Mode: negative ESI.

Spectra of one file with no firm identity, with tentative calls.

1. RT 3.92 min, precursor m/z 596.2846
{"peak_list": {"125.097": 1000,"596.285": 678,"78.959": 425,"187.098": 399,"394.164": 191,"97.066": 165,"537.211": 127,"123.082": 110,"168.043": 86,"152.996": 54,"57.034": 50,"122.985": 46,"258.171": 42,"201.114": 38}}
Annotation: Peaks explained: 125.097 C8H13O-, 78.959 O3P-. A weak lead: PC 18:2;O4, C26H48NO12P, [M-H]-.

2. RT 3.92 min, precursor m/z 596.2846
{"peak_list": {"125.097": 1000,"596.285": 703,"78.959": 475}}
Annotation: A weak lead: PC 18:2;O4, C26H48NO12P, [M-H]-. A better scan would help confirm this.

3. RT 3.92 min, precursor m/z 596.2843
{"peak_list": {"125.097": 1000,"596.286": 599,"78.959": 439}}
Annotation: A weak lead: PC 18:2;O4, C26H48NO12P, [M-H]-. A better scan would help confirm this.

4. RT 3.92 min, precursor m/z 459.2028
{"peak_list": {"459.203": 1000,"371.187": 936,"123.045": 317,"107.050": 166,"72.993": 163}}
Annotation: Fragment formulas: 371.187 C22H27O5-, 123.045 C7H7O2-, 107.050 C7H7O-. Best ion formula, uncertain: C25H31O8-.

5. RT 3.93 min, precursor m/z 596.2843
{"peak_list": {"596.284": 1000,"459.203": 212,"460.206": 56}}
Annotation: A weak lead: PC 18:2;O4, C26H48NO12P, [M-H]-. A better scan would help confirm this.

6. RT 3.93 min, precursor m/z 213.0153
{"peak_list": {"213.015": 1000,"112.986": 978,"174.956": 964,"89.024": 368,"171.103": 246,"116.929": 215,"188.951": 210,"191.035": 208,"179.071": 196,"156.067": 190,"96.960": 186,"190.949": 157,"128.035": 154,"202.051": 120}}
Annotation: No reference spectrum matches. Formula: undetermined. Low-mass fragments fit 89.024 C3H5O3-.

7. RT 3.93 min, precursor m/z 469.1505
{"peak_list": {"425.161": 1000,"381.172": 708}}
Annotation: Fragment formulas: 425.161 C24H25O7-, 381.172 C23H25O5-. Composition C25H25O9-; not identified further.
Ranked candidates for C25H26O9 [M-H]-: 0.12 Chrysogenolide A, CC1OC(=O)C23C4C5OC(=O)C4(C)CC4C6(CO6)C6=CC(=O)OC(C)(C)C6=CC(OC12O5)C43C; 0.88 not listed

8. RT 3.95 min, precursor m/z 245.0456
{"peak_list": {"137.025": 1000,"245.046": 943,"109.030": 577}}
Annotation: Peaks explained: 137.025 C7H5O3-, 109.030 C6H5O2-. C13H9O5-; most likely C13H10O5 as [M-H]-. No structure assigned.
